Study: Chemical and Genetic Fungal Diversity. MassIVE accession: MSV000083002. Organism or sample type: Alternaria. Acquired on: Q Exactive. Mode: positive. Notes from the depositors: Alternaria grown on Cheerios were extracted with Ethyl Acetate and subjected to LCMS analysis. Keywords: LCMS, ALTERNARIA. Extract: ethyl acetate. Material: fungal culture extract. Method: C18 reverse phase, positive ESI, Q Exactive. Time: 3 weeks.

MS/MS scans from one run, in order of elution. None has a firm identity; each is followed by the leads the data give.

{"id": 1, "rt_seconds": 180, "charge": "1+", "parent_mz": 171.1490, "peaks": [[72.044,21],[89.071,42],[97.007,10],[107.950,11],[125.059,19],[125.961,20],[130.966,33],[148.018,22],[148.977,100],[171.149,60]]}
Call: Best ion formula, uncertain: C9H19N2O+. Much of the strong signal is not assigned to this ion.

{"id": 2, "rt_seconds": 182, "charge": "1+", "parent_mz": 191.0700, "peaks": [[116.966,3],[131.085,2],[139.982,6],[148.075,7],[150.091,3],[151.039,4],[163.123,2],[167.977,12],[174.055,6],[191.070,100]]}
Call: Best ion formula, uncertain: C11H11O3+. This scan alone may not settle the call.

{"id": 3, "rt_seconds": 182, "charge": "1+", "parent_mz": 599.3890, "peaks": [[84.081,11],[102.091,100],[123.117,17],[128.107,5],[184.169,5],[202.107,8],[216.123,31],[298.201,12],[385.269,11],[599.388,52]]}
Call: Candidate ion formulas, none certain: C31H55N2O9+ (95% of fragment height). If C31H55N2O9+: peaks explained: 385.269 C20H37N2O5+, 298.201 C16H28NO4+, 216.123 C10H18NO4+, 202.107 C9H16NO4+, 184.169 C11H22NO+, 128.107 C7H14NO+, 123.117 C9H15+, 102.091 C5H12NO+, 84.081 C5H10N+. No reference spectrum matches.

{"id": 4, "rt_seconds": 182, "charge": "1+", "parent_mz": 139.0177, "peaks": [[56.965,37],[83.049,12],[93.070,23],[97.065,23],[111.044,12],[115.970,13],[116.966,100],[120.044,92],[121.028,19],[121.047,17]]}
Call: Formula: undetermined. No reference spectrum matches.

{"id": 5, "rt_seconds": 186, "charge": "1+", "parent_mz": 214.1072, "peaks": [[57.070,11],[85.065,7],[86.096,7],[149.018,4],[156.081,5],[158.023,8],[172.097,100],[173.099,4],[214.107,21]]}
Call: Likely formula C10H15NO4 ([M+H]+, ion C10H16NO4+). Confidence 0.70.
Annotated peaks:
  57.070 = C4H9+ (loss of C6H7NO4)
  85.065 = C5H9O+ (loss of C5H7NO3)
  86.096 = C5H12N+ (loss of C5H4O4)
  172.097 = C8H14NO3+ (loss of C2H2O)
  214.107 = precursor

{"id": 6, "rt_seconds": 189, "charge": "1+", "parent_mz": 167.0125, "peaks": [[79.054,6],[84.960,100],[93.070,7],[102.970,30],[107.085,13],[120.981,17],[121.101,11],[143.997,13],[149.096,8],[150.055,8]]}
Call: Likely inorganic or metal-containing ion. Confidence 0.80.

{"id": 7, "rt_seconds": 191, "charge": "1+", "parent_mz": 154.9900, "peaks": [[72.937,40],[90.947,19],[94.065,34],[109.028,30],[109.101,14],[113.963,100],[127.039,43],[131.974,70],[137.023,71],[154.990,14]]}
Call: Reads as iron adduct ion (FeC4H7N2O+). Confidence 0.93.

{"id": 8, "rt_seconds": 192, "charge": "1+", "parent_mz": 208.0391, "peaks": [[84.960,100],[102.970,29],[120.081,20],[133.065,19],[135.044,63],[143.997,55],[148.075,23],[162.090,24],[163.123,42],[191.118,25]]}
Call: Formula: undetermined. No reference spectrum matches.

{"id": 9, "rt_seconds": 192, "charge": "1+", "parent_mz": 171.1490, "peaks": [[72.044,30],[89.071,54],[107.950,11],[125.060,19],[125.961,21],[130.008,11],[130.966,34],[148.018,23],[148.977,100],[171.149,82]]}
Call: Best ion formula, uncertain: C9H19N2O+. Much of the strong signal is not assigned to this ion.

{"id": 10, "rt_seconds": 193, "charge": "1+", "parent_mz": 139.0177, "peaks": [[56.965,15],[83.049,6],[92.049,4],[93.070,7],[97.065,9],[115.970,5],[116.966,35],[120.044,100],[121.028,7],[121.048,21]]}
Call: Formula: undetermined. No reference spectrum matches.

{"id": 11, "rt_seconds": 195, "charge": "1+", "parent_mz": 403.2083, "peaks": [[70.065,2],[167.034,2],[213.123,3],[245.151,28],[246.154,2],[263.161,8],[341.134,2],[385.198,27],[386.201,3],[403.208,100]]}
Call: Likely formula C21H32O6 ([M+Na]+, ion C21H32NaO6+). Confidence 0.73.
Annotated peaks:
  167.034 = C8H7O4+
  245.151 = C14H22NaO2+ (loss of C7H10O4)
  263.161 = C14H24NaO3+ (loss of C7H8O3)
  385.198 = C21H30NaO5+ (loss of H2O)
  403.208 = precursor

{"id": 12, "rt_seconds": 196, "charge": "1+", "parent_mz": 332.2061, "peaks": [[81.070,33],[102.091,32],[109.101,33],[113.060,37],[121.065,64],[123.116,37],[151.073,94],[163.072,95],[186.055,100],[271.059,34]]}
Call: Best ion formula, uncertain: C16H30NO6+. This scan alone may not settle the call.

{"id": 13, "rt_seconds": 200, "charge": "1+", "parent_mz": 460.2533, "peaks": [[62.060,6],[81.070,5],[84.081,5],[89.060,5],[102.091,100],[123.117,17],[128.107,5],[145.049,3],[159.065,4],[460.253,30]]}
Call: Best ion formula, uncertain: C22H38NO9+. This scan alone may not settle the call. Confidence 0.74.
Annotated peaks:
  62.060 = C2H8NO+
  81.070 = C6H9+
  84.081 = C5H10N+
  89.060 = C4H9O2+
  102.091 = C5H12NO+
  123.117 = C9H15+
  128.107 = C7H14NO+
  159.065 = C7H11O4+
  460.253 = precursor

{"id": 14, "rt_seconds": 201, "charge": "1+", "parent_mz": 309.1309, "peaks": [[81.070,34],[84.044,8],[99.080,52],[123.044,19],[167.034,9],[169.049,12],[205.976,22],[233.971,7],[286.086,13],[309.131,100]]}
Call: Best ion formula, uncertain: C14H22NaO6+. This scan alone may not settle the call. Confidence 0.67.
Annotated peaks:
  81.070 = C6H9+
  99.080 = C6H11O+
  123.044 = C7H7O2+ (loss of C7H15NaO4)
  167.034 = C8H7O4+ (loss of C6H15NaO2)
  169.049 = C8H9O4+ (loss of C6H13NaO2)
  309.131 = precursor

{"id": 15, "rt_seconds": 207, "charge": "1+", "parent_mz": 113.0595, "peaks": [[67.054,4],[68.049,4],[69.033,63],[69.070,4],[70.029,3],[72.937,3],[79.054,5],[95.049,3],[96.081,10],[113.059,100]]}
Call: [M+H-H2O]+ of C6H10O3; best candidate, uncertain: (Hydroxyethyl)methacrylate, C=C(C)C(=O)OCCO. Confidence 0.67.
Ranked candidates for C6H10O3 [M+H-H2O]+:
  0.67 (Hydroxyethyl)methacrylate, C=C(C)C(=O)OCCO
  0.33 something else
Annotated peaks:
  67.054 = C5H7+ (loss of CH2O2)
  69.033 = C4H5O+ (loss of C2H4O)
  69.070 = C5H9+ (loss of CO2)
  95.049 = C6H7O+ (loss of H2O)
  113.059 = precursor

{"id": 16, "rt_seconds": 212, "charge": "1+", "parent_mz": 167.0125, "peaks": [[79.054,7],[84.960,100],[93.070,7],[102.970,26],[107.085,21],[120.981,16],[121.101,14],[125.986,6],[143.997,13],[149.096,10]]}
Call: Likely inorganic or metal-containing ion. This scan alone may not settle the call. Confidence 0.78.

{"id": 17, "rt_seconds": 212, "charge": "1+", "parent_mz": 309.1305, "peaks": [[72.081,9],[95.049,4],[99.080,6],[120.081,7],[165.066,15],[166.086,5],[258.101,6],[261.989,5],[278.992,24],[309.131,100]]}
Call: Low-mass fragments fit 166.086 C9H12NO2+, 120.081 C8H10N+, 99.080 C6H11O+, 95.049 C6H7O+, 72.081 C4H10N+. Often a marker: 120.081 (phenylalanine immonium); isomers are possible. Formula: undetermined. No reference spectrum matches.

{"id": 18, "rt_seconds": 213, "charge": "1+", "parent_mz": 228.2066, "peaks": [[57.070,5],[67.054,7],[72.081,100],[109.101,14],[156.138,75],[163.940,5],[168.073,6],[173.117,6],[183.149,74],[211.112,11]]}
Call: Ion formula C12H26N3O+; adduct and structure open. This scan alone may not settle the call. Confidence 0.94.
Annotated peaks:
  57.070 = C4H9+ (loss of C8H17N3O)
  67.054 = C5H7+ (loss of C7H19N3O)
  72.081 = C4H10N+ (loss of C8H16N2O)
  109.101 = C8H13+ (loss of C4H13N3O)
  156.138 = C9H18NO+ (loss of C3H8N2)
  183.149 = C10H19N2O+ (loss of C2H7N)

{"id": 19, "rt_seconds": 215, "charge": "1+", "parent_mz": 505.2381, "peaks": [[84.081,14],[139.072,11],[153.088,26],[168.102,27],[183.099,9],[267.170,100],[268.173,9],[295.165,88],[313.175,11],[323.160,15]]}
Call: Low-mass fragments fit 84.081 C5H10N+. Formula: undetermined. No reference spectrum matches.

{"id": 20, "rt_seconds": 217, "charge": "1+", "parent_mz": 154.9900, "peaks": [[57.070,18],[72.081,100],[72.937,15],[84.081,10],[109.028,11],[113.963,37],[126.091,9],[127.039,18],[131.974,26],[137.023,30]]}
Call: Reads as iron adduct ion (FeC4H7N2O+). Confidence 0.94.

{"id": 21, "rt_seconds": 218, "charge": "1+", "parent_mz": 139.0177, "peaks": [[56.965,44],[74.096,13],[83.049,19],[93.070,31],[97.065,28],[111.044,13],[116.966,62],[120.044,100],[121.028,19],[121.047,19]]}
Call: Formula: undetermined. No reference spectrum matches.

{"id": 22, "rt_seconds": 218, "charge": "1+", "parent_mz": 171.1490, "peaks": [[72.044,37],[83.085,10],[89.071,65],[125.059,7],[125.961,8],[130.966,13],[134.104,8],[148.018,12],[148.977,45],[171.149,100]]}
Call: [M+H]+ of C9H18N2O; best candidate, uncertain: 3-Cyclohexyl-1,1-dimethylurea, CN(C)C(=O)NC1CCCCC1. Confidence 0.57.
Ranked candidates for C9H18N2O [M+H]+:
  0.57 3-Cyclohexyl-1,1-dimethylurea, CN(C)C(=O)NC1CCCCC1
  0.43 something else
Annotated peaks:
  72.044 = C3H6NO+ (loss of C6H13N)
  83.085 = C6H11+ (loss of C3H8N2O)
  89.071 = C3H9N2O+ (loss of C6H10)
  171.149 = precursor

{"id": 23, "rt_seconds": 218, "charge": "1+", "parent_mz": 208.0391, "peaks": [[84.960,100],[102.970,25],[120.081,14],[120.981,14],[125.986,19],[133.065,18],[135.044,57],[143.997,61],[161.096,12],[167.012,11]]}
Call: Formula: undetermined. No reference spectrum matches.

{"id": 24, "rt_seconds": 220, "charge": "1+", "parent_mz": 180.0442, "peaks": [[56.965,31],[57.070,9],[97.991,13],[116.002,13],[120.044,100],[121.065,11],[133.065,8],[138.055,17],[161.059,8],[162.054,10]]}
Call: Low-mass fragments fit 57.070 C4H9+. Formula: undetermined. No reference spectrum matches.

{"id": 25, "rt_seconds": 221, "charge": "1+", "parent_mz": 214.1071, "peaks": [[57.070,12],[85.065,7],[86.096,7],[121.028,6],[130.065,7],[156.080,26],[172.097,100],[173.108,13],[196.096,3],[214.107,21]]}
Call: Likely formula C10H15NO4 ([M+H]+, ion C10H16NO4+). Confidence 0.71.
Annotated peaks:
  57.070 = C4H9+ (loss of C6H7NO4)
  85.065 = C5H9O+ (loss of C5H7NO3)
  86.096 = C5H12N+ (loss of C5H4O4)
  121.028 = C7H5O2+ (loss of C3H11NO2)
  130.065 = C9H8N+ (loss of CH8O4)
  172.097 = C8H14NO3+ (loss of C2H2O)
  214.107 = precursor

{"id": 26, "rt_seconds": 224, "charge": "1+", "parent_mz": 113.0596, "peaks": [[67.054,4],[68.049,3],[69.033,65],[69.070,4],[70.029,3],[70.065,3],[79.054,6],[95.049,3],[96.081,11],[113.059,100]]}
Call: [M+H-H2O]+ of C6H10O3; best candidate, uncertain: (Hydroxyethyl)methacrylate, C=C(C)C(=O)OCCO. Confidence 0.67.
Ranked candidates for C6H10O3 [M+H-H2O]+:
  0.67 (Hydroxyethyl)methacrylate, C=C(C)C(=O)OCCO
  0.33 something else
Annotated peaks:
  67.054 = C5H7+ (loss of CH2O2)
  69.033 = C4H5O+ (loss of C2H4O)
  69.070 = C5H9+ (loss of CO2)
  95.049 = C6H7O+ (loss of H2O)
  113.059 = precursor

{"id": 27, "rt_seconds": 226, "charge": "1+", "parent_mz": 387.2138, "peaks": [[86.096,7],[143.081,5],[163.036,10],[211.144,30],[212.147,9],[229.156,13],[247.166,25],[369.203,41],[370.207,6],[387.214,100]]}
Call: Mass differences fit H2O to 369.203. Low-mass fragments fit 143.081 C6H11N2O2+, 86.096 C5H12N+. Often a marker: 86.096 (leucine or isoleucine immonium); isomers are possible. Formula: undetermined. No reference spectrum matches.

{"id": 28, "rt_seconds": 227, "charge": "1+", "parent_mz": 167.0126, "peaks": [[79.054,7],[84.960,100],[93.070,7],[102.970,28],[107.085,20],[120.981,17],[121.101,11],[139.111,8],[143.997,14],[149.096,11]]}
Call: Likely inorganic or metal-containing ion. This scan alone may not settle the call. Confidence 0.78.

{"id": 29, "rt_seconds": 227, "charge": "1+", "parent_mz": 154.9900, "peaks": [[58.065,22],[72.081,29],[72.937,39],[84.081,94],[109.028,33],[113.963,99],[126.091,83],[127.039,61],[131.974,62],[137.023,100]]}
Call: Reads as iron adduct ion (FeC4H7N2O+). This scan alone may not settle the call. Confidence 0.91.

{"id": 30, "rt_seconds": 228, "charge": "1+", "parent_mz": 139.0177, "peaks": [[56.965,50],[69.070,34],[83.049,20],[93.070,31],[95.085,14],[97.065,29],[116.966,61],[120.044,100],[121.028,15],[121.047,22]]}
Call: Reads as calcium adduct ion (CaC4H7N2O+). This scan alone may not settle the call. Confidence 0.77.

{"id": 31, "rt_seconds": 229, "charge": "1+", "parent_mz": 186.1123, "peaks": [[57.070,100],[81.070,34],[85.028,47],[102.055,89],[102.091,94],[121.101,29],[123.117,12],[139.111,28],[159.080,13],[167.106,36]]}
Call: Likely formula C9H15NO3 ([M+H]+, ion C9H16NO3+). Confidence 0.82.
Ranked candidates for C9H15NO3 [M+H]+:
  0.07 CC(=O)CC(=O)NC(=O)CC(C)C (in silico)
  0.06 2-methyl-N-(3-oxobutanoyl)butanamide, CCC(C)C(=O)NC(=O)CC(C)=O
  0.04 N-(3-oxobutanoyl)pentanamide, CCCCC(=O)NC(=O)CC(C)=O
  0.83 something else
Annotated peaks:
  57.070 = C4H9+ (loss of C5H7NO3)
  81.070 = C6H9+ (loss of C3H7NO3)
  85.028 = C4H5O2+ (loss of C5H11NO)
  102.055 = C4H8NO2+ (loss of C5H8O)
  102.091 = C5H12NO+ (loss of C4H4O2)

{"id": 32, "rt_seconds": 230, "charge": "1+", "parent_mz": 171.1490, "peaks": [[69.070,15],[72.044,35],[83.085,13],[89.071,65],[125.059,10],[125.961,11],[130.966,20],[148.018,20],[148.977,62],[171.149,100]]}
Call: [M+H]+ of C9H18N2O; best candidate, uncertain: 3-Cyclohexyl-1,1-dimethylurea, CN(C)C(=O)NC1CCCCC1.

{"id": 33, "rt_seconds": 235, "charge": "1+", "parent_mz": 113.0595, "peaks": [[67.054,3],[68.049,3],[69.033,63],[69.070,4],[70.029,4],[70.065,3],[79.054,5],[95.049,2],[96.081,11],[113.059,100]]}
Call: [M+H-H2O]+ of C6H10O3; best candidate, uncertain: (Hydroxyethyl)methacrylate, C=C(C)C(=O)OCCO. Confidence 0.67.
Ranked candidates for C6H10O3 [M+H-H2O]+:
  0.67 (Hydroxyethyl)methacrylate, C=C(C)C(=O)OCCO
  0.33 something else
Annotated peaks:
  67.054 = C5H7+ (loss of CH2O2)
  69.033 = C4H5O+ (loss of C2H4O)
  69.070 = C5H9+ (loss of CO2)
  113.059 = precursor

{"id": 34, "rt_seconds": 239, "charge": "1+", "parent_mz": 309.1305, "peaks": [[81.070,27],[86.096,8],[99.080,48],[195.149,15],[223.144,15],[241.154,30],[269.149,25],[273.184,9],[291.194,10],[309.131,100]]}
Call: Low-mass fragments fit 99.080 C6H11O+, 86.096 C5H12N+, 81.070 C6H9+. Often a marker: 86.096 (leucine or isoleucine immonium); isomers are possible. Formula: undetermined. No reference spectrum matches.
